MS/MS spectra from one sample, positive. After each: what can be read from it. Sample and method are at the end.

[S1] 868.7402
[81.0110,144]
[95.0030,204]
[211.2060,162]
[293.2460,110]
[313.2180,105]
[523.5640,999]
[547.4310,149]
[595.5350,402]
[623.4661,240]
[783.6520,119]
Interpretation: Ion formula probably C55H98NO6+. Retention time: 39.5 min.

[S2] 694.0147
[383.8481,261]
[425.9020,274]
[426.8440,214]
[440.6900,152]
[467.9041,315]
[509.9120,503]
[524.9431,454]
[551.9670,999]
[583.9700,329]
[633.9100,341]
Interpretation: Likely inorganic or metal-containing ion. (p = 0.65). Retention time: 39.5 min.

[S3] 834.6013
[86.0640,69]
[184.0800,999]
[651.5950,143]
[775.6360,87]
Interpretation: Ion formula probably C48H85NO8P+. This scan alone may not settle the call. Retention time: 39.5 min.

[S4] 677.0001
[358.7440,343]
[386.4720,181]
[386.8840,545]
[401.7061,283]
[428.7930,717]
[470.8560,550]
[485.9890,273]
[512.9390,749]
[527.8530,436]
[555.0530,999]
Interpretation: Likely inorganic or metal-containing ion. (p = 0.65). Retention time: 39.5 min.

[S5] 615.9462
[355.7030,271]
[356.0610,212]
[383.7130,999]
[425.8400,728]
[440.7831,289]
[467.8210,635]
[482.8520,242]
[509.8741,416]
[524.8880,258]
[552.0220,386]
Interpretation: Likely inorganic or metal-containing ion. (p = 0.65). Retention time: 39.5 min.

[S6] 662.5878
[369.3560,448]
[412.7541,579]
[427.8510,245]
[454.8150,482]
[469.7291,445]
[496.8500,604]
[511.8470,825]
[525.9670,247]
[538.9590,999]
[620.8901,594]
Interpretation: Ion formula probably C45H76NO2+. Some main peaks are unassigned, so the spectrum may be mixed. Retention time: 39.5 min.

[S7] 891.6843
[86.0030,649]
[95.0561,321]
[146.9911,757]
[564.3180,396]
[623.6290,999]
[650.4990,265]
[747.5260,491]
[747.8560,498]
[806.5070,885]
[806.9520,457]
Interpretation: Ion formula probably C55H96KO6+. Another ion of the same compound would help confirm this. Retention time: 39.5 min.

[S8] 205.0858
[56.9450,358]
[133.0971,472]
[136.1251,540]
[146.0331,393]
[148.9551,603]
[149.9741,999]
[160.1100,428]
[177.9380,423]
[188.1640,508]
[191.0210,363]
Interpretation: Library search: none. No confident formula. Retention time: 39.6 min.

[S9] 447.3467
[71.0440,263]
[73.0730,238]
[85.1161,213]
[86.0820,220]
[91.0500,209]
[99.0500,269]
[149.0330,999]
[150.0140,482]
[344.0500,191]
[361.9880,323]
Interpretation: Ion formula probably C28H47O4+. Some main peaks are unassigned, so the spectrum may be mixed. Retention time: 39.6 min.

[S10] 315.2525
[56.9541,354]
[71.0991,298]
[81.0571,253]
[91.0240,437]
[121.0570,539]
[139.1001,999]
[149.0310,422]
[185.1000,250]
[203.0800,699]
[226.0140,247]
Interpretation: Ion formula C18H35O4+; adduct and structure open. This scan alone may not settle the call. Some main peaks are unassigned, so the spectrum may be mixed. Retention time: 39.6 min.

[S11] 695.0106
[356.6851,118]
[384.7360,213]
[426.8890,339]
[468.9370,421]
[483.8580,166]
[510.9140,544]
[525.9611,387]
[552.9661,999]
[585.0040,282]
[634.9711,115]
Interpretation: Likely inorganic or metal-containing ion. (p = 0.65). Retention time: 39.6 min.

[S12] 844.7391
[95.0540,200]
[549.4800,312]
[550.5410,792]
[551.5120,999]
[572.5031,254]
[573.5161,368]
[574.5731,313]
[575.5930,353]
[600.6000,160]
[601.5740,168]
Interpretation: Ion formula probably C53H98NO6+. Retention time: 39.6 min.

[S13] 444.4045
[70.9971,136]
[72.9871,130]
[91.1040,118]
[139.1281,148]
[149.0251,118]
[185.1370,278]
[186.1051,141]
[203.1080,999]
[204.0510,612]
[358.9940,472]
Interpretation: Ion formula probably C26H54NO4+. Some main peaks are unassigned, so the spectrum may be mixed. Retention time: 39.6 min.

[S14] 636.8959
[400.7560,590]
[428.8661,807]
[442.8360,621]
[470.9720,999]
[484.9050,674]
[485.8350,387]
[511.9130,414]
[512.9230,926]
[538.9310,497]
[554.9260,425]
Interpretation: Likely inorganic or metal-containing ion. (p = 0.65). Retention time: 39.6 min.

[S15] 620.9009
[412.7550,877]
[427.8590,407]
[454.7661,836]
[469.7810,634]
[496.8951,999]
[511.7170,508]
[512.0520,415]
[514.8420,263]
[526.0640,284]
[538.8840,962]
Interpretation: Likely inorganic or metal-containing ion. (p = 0.65). Retention time: 39.6 min.

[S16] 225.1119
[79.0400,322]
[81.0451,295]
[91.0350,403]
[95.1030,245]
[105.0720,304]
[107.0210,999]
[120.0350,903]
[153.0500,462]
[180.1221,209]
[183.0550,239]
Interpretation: Ion formula C12H17O4+; adduct and structure open. This scan alone may not settle the call. Some main peaks are unassigned, so the spectrum may be mixed. Retention time: 39.6 min.

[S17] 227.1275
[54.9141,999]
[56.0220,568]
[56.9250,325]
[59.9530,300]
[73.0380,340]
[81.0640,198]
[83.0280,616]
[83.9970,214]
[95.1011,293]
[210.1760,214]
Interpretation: Ion formula C12H19O4+; adduct and structure open. This scan alone may not settle the call. Some main peaks are unassigned, so the spectrum may be mixed. Retention time: 39.6 min.

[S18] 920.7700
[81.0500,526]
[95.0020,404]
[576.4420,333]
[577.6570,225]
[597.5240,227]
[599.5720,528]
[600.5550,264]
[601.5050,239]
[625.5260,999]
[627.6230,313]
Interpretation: Ion formula C59H102NO6+; adduct and structure open. Retention time: 39.6 min.

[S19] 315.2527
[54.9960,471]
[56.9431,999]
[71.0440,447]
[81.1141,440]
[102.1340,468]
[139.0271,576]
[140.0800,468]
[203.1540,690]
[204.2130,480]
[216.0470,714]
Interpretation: Ion formula C18H35O4+; adduct and structure open. This scan alone may not settle the call. Some main peaks are unassigned, so the spectrum may be mixed. Retention time: 39.6 min.

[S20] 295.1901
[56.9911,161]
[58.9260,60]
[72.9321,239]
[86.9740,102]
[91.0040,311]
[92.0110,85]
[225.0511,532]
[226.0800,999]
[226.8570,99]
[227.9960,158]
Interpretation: Ion formula probably C17H27O4+. Another ion of the same compound would help confirm this. Some main peaks are unassigned, so the spectrum may be mixed. Retention time: 39.6 min.

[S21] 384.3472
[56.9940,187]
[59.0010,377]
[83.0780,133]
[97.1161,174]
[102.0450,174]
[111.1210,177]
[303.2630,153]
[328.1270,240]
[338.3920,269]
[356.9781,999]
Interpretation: Ion formula probably C23H46NO3+. Some main peaks are unassigned, so the spectrum may be mixed. Retention time: 39.6 min.

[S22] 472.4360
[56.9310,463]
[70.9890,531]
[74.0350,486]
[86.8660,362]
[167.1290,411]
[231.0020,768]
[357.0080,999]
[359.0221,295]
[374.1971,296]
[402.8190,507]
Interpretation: Ion formula probably C28H58NO4+. This scan alone may not settle the call. Retention time: 39.6 min.

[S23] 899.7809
[81.0471,282]
[95.0610,328] C5H7N2+
[121.0410,184]
[598.5270,179]
[599.5361,401]
[600.5681,682] C40H74NO2+
[601.4581,999] C36H61N2O5+
[602.5320,832] C35H72NO6+
[603.5450,584] C38H71N2O3+
[604.5161,421] C37H68N2O4+•
Interpretation: Ion formula probably C56H103N2O6+. Another ion of the same compound would help confirm this. (p = 0.68). Retention time: 39.6 min.

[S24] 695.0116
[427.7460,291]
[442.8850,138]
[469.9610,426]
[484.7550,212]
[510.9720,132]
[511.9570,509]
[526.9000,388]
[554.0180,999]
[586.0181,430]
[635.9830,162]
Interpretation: Likely inorganic or metal-containing ion. (p = 0.65). Retention time: 39.6 min.

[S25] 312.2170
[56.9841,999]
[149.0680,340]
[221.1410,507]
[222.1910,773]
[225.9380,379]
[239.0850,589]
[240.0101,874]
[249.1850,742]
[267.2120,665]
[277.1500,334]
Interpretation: Ion formula probably C17H30NO4+. Some main peaks are unassigned, so the spectrum may be mixed. Retention time: 39.6 min.

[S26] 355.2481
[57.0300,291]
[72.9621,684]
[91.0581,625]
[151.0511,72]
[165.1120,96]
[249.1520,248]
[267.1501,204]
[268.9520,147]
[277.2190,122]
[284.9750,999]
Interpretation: Likely siloxane background ion. This scan alone may not settle the call. (p = 0.93). Retention time: 39.6 min.

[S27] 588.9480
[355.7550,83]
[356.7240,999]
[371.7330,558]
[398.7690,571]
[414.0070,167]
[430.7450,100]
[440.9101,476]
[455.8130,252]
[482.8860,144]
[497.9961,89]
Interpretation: Likely inorganic or metal-containing ion. (p = 0.65). Retention time: 39.6 min.

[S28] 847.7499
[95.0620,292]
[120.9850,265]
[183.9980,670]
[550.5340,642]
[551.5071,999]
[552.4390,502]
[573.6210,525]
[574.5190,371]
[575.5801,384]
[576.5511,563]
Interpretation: Ion formula probably C52H99N2O6+. Another ion of the same compound would help confirm this. Retention time: 39.6 min.

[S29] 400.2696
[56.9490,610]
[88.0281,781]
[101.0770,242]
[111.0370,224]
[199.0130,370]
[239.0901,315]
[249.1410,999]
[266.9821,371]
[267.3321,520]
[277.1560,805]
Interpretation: Ion formula probably C21H38NO6+. Some main peaks are unassigned, so the spectrum may be mixed. Retention time: 39.6 min.

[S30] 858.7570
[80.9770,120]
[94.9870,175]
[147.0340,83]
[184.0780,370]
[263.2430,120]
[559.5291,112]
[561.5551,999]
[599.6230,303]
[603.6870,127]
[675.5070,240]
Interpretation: Ion formula C54H100NO6+; adduct and structure open. This scan alone may not settle the call. Retention time: 39.6 min.

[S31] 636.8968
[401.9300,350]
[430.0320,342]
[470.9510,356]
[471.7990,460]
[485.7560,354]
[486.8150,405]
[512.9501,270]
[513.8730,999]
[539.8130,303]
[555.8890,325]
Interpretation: Likely inorganic or metal-containing ion. (p = 0.65). Retention time: 39.6 min.

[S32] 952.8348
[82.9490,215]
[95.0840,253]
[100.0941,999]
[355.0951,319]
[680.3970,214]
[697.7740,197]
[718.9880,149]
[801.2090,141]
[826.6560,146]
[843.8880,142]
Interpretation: Ion formula probably C61H110NO6+. Retention time: 39.6 min.

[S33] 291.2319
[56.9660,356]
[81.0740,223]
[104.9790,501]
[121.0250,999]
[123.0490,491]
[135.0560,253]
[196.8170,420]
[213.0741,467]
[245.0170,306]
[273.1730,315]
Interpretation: Ion formula probably C19H31O2+. This scan alone may not settle the call. Some main peaks are unassigned, so the spectrum may be mixed. Retention time: 39.6 min.

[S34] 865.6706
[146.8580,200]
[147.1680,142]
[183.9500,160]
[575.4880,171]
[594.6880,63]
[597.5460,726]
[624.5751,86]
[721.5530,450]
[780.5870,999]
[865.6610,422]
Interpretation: Ion formula probably C53H94KO6+. Another ion of the same compound would help confirm this. Retention time: 39.6 min.

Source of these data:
Species: Homo sapiens
Acquired on: Orbitrap Eclipse
Method: MS/MS in quadrupole linear ion trap
Material: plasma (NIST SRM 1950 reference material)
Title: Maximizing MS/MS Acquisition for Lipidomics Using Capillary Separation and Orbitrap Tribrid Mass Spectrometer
Keywords: lipidomics, nanoLC, tribrid instrument
